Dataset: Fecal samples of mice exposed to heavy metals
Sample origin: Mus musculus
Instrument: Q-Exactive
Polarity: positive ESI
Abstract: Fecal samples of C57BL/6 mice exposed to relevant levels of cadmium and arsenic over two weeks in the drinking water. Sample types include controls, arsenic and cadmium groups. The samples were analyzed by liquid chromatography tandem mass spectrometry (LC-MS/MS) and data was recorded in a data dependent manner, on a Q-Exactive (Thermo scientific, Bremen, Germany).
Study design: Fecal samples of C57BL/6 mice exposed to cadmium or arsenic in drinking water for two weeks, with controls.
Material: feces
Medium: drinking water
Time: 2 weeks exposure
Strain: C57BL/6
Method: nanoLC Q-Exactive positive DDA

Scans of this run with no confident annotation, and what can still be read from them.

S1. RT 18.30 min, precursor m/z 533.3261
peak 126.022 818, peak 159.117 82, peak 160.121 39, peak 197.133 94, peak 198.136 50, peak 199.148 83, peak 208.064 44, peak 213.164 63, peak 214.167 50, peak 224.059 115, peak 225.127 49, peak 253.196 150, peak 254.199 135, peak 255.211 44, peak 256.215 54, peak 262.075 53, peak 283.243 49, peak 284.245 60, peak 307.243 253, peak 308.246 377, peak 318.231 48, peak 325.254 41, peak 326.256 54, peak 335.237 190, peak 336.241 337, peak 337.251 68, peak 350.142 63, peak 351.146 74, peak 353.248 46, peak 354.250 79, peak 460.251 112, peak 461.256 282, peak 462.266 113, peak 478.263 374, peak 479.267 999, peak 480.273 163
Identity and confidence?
Best ion formula, uncertain: C26H49N2O7S+. (p = 0.77).
Peak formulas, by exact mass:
- 460.251 C23H40O7S+•
- 354.250 C16H36NO7+ (loss of C10H13NS)
- 336.241 C16H34NO6+ (loss of C10H15NOS)
- 325.254 C23H33O+
- 308.246 C15H34NO5+
- 283.243 C21H31+
- 262.075 C10H16NO5S+
- 255.211 C19H27+
- 253.196 C19H25+
- 224.059 C7H14NO5S+
- 213.164 C16H21+
- 208.064 C7H14NO4S+
- 199.148 C15H19+
- 197.133 C15H17+
- 159.117 C12H15+
- 126.022 C2H8NO3S+

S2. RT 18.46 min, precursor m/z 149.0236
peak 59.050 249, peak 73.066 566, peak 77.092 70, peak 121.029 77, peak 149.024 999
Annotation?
Best ion formula, uncertain: C8H5O3+.

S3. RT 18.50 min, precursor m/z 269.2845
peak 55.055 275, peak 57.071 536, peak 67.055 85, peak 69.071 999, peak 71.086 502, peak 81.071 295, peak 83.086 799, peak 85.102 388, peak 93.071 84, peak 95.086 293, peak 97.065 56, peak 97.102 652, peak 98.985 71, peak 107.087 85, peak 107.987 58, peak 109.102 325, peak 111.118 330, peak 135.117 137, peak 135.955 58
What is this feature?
Tentatively the lipid FOH 18:1 (C18H36O, [M+H]+). (p = 0.58).
Peak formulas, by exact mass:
- 111.118 C8H15+ (loss of C10H22O)
- 109.102 C8H13+ (loss of C10H24O)
- 97.102 C7H13+ (loss of C11H24O)
- 95.086 C7H11+ (loss of C11H26O)
- 85.102 C6H13+ (loss of C12H24O)
- 83.086 C6H11+ (loss of C12H26O)
- 81.071 C6H9+ (loss of C12H28O)
- 71.086 C5H11+ (loss of C13H26O)
- 69.071 C5H9+
- 67.055 C5H7+
- 57.071 C4H9+
- 55.055 C4H7+

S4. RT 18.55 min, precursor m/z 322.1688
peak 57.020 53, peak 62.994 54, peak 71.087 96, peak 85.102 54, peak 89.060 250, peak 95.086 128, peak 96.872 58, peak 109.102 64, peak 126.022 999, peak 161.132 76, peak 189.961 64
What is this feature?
Likely formula C14H27NO5S ([M+H]+, ion C14H28NO5S+). Class: Fatty Acyls. (p = 0.84).
Peak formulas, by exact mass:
- 126.022 C2H8NO3S+ (loss of C12H20O2)
- 109.102 C8H13+
- 95.086 C7H11+
- 89.060 C4H9O2+
- 85.102 C6H13+
- 71.087 C5H11+

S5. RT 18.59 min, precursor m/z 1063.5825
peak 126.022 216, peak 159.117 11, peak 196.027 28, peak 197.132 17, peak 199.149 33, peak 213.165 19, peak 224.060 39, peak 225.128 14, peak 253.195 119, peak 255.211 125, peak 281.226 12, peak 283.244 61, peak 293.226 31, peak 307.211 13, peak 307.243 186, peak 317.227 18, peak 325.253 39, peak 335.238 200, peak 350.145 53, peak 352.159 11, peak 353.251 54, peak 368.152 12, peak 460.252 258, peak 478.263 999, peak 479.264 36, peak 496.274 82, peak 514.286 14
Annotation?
Best ion formula, uncertain: C52H91N2O16S2+. (p = 0.66).
Peak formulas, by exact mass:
- 283.244 C21H31+
- 255.211 C19H27+
- 253.195 C19H25+
- 126.022 C2H8NO3S+

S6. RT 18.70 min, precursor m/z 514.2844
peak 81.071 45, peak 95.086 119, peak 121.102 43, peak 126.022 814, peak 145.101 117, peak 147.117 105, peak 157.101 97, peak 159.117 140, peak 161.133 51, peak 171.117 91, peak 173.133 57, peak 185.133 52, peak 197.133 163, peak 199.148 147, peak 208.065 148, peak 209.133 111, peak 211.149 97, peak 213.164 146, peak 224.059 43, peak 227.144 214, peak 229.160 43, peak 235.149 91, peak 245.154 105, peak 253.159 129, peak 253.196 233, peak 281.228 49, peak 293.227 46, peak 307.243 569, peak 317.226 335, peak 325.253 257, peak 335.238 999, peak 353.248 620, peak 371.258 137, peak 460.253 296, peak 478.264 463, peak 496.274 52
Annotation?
[M+H]+ of C26H43NO7S; best candidate, uncertain: 7-oxo-taurodeoxycholate, CC(CCC(=O)NCCS(=O)(=O)O)C1CCC2C3C(=O)CC4CC(O)CCC4(C)C3CC(O)C12C. (p = 0.52).
Possible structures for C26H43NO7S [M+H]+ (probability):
- 7-oxo-taurodeoxycholate, CC(CCC(=O)NCCS(=O)(=O)O)C1CCC2C3C(=O)CC4CC(O)CCC4(C)C3CC(O)C12C 0.52
- something else 0.48
Peak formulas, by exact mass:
- 496.274 C26H42NO6S+ (loss of H2O)
- 478.264 C26H40NO5S+ (loss of 2 H2O)
- 460.253 C26H38NO4S+ (loss of 3 H2O)
- 371.258 C24H35O3+ (loss of C2H9NO4S)
- 353.248 C24H33O2+ (loss of C2H11NO5S)
- 335.238 C24H31O+ (loss of C2H13NO6S)
- 325.253 C23H33O+ (loss of C3H11NO6S)
- 317.226 C24H29+ (loss of C2H15NO7S)
- 307.243 C23H31+
- 281.228 C21H29+
- 253.196 C19H25+
- 253.159 C18H21O+
- 245.154 C16H21O2+
- 235.149 C18H19+
- 229.160 C16H21O+
- 227.144 C16H19O+
- 224.059 C7H14NO5S+
- 213.164 C16H21+
- 211.149 C16H19+
- 209.133 C16H17+
- 208.065 C7H14NO4S+
- 199.148 C15H19+
- 197.133 C15H17+
- 185.133 C14H17+
- 173.133 C13H17+
- 171.117 C13H15+
- 161.133 C12H17+
- 159.117 C12H15+
- 157.101 C12H13+
- 147.117 C11H15+
- 145.101 C11H13+
- 126.022 C2H8NO3S+
- 121.102 C9H13+
- 95.086 C7H11+
- 81.071 C6H9+

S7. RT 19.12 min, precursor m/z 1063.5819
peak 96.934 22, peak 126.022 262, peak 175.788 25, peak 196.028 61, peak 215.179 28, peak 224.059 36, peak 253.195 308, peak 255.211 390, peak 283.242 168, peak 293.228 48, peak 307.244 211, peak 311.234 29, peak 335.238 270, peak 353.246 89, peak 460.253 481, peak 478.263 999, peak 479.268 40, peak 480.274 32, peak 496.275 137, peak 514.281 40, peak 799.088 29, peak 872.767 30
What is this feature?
Best ion formula, uncertain: C52H91N2O16S2+. (p = 0.66).
Peak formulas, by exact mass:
- 283.242 C21H31+
- 255.211 C19H27+
- 253.195 C19H25+
- 196.028 C5H10NO5S+
- 126.022 C2H8NO3S+

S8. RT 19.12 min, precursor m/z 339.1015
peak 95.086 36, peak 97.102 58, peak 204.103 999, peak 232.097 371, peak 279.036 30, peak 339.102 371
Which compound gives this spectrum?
Tentative formulas, best first: C15H19N2O5S+, score 0.54. Top candidate: [M+H]+ of C15H18N2O5S. Under C15H19N2O5S+: peaks explained: 232.097 C13H14NO3+, 204.103 C12H14NO2+, 97.102 C7H13+. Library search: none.

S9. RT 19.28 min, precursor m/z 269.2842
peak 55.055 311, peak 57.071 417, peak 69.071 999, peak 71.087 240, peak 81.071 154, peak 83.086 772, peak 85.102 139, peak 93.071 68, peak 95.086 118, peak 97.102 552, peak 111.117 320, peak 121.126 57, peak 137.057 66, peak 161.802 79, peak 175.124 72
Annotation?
Tentatively the lipid FOH 18:1 (C18H36O, [M+H]+). (p = 0.58).
Peak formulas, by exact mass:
- 111.117 C8H15+ (loss of C10H22O)
- 97.102 C7H13+ (loss of C11H24O)
- 95.086 C7H11+ (loss of C11H26O)
- 85.102 C6H13+ (loss of C12H24O)
- 83.086 C6H11+ (loss of C12H26O)
- 81.071 C6H9+ (loss of C12H28O)
- 71.087 C5H11+ (loss of C13H26O)
- 69.071 C5H9+
- 57.071 C4H9+
- 55.055 C4H7+

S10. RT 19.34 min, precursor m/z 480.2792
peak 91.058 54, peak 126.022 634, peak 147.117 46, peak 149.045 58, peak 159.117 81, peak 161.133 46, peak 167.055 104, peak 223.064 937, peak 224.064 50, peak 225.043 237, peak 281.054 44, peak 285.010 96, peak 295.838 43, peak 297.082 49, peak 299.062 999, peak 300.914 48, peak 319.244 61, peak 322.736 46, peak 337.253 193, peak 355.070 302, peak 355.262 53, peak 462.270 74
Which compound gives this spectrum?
Likely siloxane background ion. (p = 0.95)

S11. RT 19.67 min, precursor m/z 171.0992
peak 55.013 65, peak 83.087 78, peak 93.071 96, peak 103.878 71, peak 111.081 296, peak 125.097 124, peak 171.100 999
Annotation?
No confident formula. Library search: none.

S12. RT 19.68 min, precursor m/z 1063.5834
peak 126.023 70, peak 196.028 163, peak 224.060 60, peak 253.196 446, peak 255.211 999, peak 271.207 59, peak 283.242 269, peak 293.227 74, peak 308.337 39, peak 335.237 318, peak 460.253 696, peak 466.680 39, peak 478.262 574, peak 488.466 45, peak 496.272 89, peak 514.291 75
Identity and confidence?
Best ion formula, uncertain: C52H91N2O16S2+. (p = 0.66).
Peak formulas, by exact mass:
- 283.242 C21H31+
- 271.207 C19H27O+
- 255.211 C19H27+
- 253.196 C19H25+
- 224.060 C7H14NO5S+
- 196.028 C5H10NO5S+
- 126.023 C2H8NO3S+

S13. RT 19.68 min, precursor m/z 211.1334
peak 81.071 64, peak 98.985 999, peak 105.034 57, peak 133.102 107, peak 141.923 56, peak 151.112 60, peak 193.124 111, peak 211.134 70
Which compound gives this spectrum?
Likely formula C12H18O3 ([M+H]+, ion C12H19O3+). Some main peaks are unassigned, so the spectrum may be mixed.

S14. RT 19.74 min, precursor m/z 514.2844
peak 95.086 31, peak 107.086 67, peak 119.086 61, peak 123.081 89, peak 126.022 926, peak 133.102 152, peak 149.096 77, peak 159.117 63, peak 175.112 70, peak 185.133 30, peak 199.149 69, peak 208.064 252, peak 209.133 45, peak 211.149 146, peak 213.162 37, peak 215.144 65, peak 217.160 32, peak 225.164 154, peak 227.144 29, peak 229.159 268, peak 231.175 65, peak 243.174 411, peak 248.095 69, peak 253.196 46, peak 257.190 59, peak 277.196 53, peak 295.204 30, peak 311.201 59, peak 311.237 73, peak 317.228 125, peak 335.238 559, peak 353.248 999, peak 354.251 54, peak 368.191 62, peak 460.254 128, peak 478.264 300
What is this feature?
Likely CC(CCC(=O)NCCS(=O)(=O)O)C1CCC2C3C(O)CC4CC(=O)CCC4(C)C3CC(O)C12C or a close isomer (C26H43NO7S, [M+H]+). (p = 0.71).
Peak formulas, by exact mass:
- 478.264 C26H40NO5S+ (loss of 2 H2O)
- 460.254 C26H38NO4S+ (loss of 3 H2O)
- 368.191 C19H30NO4S+ (loss of C7H14O3)
- 353.248 C24H33O2+ (loss of C2H11NO5S)
- 335.238 C24H31O+ (loss of C2H13NO6S)
- 317.228 C24H29+ (loss of C2H15NO7S)
- 311.237 C22H31O+
- 277.196 C21H25+
- 257.190 C18H25O+
- 253.196 C19H25+
- 248.095 C10H18NO4S+
- 243.174 C17H23O+
- 231.175 C16H23O+
- 229.159 C16H21O+
- 225.164 C17H21+
- 215.144 C15H19O+
- 211.149 C16H19+
- 209.133 C16H17+
- 208.064 C7H14NO4S+
- 199.149 C15H19+
- 175.112 C12H15O+
- 159.117 C12H15+
- 149.096 C10H13O+
- 133.102 C10H13+
- 126.022 C2H8NO3S+
- 123.081 C8H11O+
- 119.086 C9H11+
- 107.086 C8H11+
